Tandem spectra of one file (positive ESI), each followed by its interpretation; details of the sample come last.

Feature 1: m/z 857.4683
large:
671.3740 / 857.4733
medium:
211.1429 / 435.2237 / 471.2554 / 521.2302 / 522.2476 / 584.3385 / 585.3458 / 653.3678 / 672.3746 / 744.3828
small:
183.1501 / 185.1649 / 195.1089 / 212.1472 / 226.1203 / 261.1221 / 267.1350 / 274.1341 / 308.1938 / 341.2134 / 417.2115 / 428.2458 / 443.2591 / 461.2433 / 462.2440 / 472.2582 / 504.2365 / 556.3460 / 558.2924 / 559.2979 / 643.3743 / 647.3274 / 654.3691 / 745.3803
Ion formula probably C42H65N8O11+. Retention time: 225 s.
Peaks: 857.4733 = precursor; 744.3828 = C37H54N5O11+ (C5H11N3 lost); 341.2134 = C11H29N6O6+; 211.1429 = C11H19N2O2+; 185.1649 = C10H21N2O+; 183.1501 = C10H19N2O+

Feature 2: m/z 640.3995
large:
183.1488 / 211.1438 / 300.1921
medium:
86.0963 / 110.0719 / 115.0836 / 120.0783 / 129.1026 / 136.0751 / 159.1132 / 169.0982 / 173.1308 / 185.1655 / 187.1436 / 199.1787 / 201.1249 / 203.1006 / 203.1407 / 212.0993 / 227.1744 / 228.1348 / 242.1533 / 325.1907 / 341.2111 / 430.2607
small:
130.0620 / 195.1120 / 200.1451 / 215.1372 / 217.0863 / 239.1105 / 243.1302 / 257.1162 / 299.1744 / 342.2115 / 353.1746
Ion formula probably C30H54N7O8+. This scan alone may not settle the call. Retention time: 229 s.
Peaks: 353.1746 = C11H25N6O7+; 325.1907 = C20H25N2O2+; 299.1744 = C18H23N2O2+; 257.1162 = C16H17O3+; 243.1302 = C6H19N4O6+; 242.1533 = C16H20NO+; 228.1348 = C10H18N3O3+; 227.1744 = C12H23N2O2+; 217.0863 = C13H13O3+; 211.1438 = C11H19N2O2+; 203.1407 = C12H17N3+•; 201.1249 = C12H15N3+•; 195.1120 = C10H15N2O2+; 187.1436 = C9H19N2O2+; 185.1655 = C10H21N2O+; 183.1488 = C10H19N2O+; 173.1308 = C13H17+; 159.1132 = C7H15N2O2+; 136.0751 = C8H10NO+; 129.1026 = C6H13N2O+; 110.0719 = C5H8N3+; 86.0963 = C5H12N+

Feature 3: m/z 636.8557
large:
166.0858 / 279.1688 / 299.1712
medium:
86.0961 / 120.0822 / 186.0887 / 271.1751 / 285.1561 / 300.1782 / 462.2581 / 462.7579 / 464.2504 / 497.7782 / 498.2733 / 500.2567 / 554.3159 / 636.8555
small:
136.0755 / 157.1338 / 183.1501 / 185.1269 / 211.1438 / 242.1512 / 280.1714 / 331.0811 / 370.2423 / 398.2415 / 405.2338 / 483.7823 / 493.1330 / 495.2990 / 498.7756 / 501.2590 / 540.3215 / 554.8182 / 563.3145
Fragments with one fitting formula: 157.1338 C8H17N2O+, 86.0961 C5H12N+. Often a marker: 86.0961 (leucine or isoleucine immonium); isomers are possible. Retention time: 232 s.

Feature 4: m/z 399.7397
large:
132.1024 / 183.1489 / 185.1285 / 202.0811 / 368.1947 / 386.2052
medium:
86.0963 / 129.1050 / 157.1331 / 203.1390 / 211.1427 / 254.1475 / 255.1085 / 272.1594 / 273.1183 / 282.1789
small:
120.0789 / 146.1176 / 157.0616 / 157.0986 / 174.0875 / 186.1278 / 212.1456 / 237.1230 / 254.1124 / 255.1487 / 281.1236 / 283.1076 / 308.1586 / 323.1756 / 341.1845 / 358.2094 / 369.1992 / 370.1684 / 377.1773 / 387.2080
Fragments with one fitting formula: 132.1024 C6H14NO2+, 86.0963 C5H12N+. Retention time: 235 s.

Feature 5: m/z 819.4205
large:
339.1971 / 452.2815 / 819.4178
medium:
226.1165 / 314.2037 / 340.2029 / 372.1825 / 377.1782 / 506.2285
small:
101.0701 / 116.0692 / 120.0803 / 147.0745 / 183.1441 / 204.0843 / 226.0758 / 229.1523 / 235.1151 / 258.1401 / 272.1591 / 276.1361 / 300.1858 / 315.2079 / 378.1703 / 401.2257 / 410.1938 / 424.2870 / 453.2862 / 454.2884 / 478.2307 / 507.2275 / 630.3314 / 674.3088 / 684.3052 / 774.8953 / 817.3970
Fragments with one fitting formula: 120.0803 C8H10N+, 116.0692 C5H10NO2+, 101.0701 C4H9N2O+. Retention time: 239 s.

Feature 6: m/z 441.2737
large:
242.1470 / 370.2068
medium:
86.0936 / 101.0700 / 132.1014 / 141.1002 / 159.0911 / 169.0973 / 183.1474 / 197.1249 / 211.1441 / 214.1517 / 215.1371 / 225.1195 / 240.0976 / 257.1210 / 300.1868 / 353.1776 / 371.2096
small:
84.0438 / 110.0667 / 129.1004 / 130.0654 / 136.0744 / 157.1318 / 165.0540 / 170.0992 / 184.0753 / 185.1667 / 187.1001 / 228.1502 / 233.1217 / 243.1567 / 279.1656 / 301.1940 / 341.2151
Fragments with one fitting formula: 159.0911 C10H11N2+, 130.0654 C9H8N+, 101.0700 C4H9N2O+, 84.0438 C4H6NO+. Often a marker: 159.0911 (tryptophan immonium); isomers are possible. Retention time: 240 s.

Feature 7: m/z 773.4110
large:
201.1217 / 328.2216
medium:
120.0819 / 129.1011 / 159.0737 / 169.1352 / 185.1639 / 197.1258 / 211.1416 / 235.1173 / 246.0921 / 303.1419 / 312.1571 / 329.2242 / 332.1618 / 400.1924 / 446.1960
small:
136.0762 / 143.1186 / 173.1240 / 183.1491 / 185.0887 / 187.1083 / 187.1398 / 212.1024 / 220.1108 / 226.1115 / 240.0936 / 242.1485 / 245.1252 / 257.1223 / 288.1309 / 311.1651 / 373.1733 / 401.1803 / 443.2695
Fragments with one fitting formula: 143.1186 C7H15N2O+, 136.0762 C8H10NO+. Retention time: 241 s.

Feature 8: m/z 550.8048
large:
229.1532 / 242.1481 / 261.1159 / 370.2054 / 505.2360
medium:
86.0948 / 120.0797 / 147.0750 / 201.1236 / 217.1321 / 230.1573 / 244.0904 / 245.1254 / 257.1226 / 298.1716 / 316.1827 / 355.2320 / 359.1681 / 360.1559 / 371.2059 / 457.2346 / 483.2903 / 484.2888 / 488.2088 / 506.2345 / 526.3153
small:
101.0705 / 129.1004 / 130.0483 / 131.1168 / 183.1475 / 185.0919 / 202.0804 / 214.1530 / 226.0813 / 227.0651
Fragments with one fitting formula: 147.0750 C5H11N2O3+, 101.0705 C4H9N2O+. Retention time: 241 s.

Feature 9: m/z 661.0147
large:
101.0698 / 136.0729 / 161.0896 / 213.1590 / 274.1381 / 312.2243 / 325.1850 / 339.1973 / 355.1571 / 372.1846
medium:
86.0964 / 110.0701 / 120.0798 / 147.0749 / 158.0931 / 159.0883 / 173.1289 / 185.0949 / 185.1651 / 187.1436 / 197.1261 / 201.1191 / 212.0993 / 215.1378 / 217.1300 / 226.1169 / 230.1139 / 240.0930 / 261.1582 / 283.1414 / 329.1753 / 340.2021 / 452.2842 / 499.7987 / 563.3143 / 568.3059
Fragments with one fitting formula: 147.0749 C5H11N2O3+, 101.0698 C4H9N2O+, 86.0964 C5H12N+. Often a marker: 86.0964 (leucine or isoleucine immonium); isomers are possible. Retention time: 243 s.

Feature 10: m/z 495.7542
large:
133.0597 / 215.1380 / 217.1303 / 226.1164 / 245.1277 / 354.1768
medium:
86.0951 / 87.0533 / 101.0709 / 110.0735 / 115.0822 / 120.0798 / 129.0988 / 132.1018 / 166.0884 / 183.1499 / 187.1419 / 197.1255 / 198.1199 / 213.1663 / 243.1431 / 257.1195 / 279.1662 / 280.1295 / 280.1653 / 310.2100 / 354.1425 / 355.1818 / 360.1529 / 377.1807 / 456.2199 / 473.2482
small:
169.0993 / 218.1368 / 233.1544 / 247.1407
Fragments with one fitting formula: 101.0709 C4H9N2O+, 86.0951 C5H12N+. Often a marker: 86.0951 (leucine or isoleucine immonium); isomers are possible. Retention time: 243 s.

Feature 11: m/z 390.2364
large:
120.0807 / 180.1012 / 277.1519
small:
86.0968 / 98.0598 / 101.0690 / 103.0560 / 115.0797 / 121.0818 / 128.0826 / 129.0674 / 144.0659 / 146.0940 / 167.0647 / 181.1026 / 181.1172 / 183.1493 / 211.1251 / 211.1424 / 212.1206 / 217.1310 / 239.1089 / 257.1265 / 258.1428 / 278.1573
Fragments with one fitting formula: 120.0807 C8H10N+, 86.0968 C5H12N+. Often a marker: 120.0807 (phenylalanine immonium); isomers are possible. Retention time: 246 s.

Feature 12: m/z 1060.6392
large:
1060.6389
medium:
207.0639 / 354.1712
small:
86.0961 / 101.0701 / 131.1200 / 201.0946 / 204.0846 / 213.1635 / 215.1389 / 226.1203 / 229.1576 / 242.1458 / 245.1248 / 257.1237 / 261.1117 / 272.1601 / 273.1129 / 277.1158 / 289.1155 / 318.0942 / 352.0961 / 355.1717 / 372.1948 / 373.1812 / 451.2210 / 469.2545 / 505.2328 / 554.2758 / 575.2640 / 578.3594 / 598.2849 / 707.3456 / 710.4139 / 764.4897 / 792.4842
Fragments with one fitting formula: 101.0701 C4H9N2O+, 86.0961 C5H12N+. Often a marker: 86.0961 (leucine or isoleucine immonium); isomers are possible. Retention time: 248 s.

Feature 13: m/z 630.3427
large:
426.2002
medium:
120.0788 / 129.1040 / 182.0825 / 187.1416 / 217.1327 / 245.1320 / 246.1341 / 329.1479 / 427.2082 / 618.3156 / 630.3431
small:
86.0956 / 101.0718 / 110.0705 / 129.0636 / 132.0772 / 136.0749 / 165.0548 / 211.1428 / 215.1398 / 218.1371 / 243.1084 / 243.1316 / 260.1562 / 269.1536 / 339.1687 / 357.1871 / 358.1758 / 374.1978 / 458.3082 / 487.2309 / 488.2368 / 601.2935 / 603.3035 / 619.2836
Fragments with one fitting formula: 101.0718 C4H9N2O+, 86.0956 C5H12N+. Retention time: 251 s.

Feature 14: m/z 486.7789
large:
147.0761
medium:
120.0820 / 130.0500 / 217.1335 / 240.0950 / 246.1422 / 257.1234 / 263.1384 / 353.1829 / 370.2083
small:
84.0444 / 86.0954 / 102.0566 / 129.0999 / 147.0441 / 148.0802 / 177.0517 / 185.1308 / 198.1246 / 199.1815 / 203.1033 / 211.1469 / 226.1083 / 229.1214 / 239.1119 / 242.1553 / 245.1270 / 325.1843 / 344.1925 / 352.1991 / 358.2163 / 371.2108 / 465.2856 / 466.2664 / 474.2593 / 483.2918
Fragments with one fitting formula: 130.0500 C5H8NO3+, 86.0954 C5H12N+, 84.0444 C4H6NO+. Retention time: 252 s.

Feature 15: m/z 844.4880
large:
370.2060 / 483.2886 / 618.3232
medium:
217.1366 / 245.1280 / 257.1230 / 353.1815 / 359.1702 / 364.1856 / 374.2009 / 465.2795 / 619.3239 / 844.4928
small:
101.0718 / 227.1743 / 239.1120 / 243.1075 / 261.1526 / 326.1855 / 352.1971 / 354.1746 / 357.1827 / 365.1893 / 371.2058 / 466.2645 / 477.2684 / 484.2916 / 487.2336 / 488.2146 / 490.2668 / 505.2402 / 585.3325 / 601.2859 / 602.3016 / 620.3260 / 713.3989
Fragments with one fitting formula: 101.0718 C4H9N2O+. Retention time: 254 s.

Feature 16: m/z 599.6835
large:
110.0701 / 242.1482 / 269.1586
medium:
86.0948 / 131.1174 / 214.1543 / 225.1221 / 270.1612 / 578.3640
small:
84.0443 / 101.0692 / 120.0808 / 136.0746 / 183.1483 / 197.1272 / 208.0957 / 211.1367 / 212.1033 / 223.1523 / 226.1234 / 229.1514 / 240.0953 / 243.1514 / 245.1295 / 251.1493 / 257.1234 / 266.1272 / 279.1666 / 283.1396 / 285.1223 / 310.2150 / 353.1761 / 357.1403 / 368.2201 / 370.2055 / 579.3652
Fragments with one fitting formula: 120.0808 C8H10N+, 84.0443 C4H6NO+. Retention time: 256 s.

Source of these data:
Organism: Mus musculus
Mass spectrometer: maXis
Preparation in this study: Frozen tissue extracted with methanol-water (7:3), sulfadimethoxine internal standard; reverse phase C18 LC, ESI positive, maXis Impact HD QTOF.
Sample: background: antibiotic treated (ampicillin, vancomycin, neomycin, metronidazole); method: C18 reverse phase, ESI positive, maXis Impact HD; extract: methanol-water (7:3); treatment: vehicle gavage; health: healthy; material: stomach
Title: Antibiotic Mice All Tissue
